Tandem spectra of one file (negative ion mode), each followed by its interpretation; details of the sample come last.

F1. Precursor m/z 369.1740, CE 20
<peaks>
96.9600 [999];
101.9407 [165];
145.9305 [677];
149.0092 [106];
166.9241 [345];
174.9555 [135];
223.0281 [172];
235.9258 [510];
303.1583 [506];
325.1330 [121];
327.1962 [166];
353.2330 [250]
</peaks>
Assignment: Likely epiandrosterone sulfate, CC12CCC3C(CCC4CC(OS(=O)(=O)O)CCC43C)C1CCC2=O or a close isomer (C19H30O5S, [M-H]-). Some main peaks are unassigned, so the spectrum may be mixed.

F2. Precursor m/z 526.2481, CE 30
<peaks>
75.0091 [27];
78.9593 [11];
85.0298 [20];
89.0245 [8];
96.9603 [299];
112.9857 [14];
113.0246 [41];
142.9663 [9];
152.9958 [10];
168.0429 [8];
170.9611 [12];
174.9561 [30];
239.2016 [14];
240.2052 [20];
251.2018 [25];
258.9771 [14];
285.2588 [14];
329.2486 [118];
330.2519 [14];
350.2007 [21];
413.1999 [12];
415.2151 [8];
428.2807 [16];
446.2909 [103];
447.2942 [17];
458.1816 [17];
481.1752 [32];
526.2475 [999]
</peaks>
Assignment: Ion C26H40NO8S-, likely [M-H]- of C26H41NO8S; structure open. Class: Steroids and steroid derivatives.
Fragment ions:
  m/z 526.2475 C26H40NO8S- precursor
  m/z 446.2909 C26H40NO5- (loss of SO3)
  m/z 428.2807 C26H38NO4- (loss of H2O4S)
  m/z 350.2007 C16H32NO5S- (loss of C10H8O3)
  m/z 329.2486 C22H33O2- (loss of C4H7NO6S)
  m/z 285.2588 C21H33-
  m/z 251.2018 C16H27O2-
  m/z 239.2016 C15H27O2-
  m/z 174.9561 CH3O8S-
  m/z 113.0246 C5H5O3-
  m/z 96.9603 HO4S-
  m/z 85.0298 C4H5O2-
  m/z 75.0091 C2H3O3-
Chance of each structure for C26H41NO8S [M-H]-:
  CC(CCC(=O)NCC(=O)O)C1CCC2C3C(O)C=C4CC(OS(=O)(=O)O)CCC4(C)C3CCC12C, p=0.42
  none of these, p=0.58

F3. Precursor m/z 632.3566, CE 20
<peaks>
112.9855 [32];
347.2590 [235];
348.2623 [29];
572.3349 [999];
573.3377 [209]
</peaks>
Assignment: Ion C31H55NO10P-, likely [M+HCOO]- of C30H54NO8P; structure open.
Fragment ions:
  m/z 572.3349 C29H51NO8P- (loss of C2H4O2)
  m/z 347.2590 C22H35O3-

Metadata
Study organism: Homo sapiens
Project: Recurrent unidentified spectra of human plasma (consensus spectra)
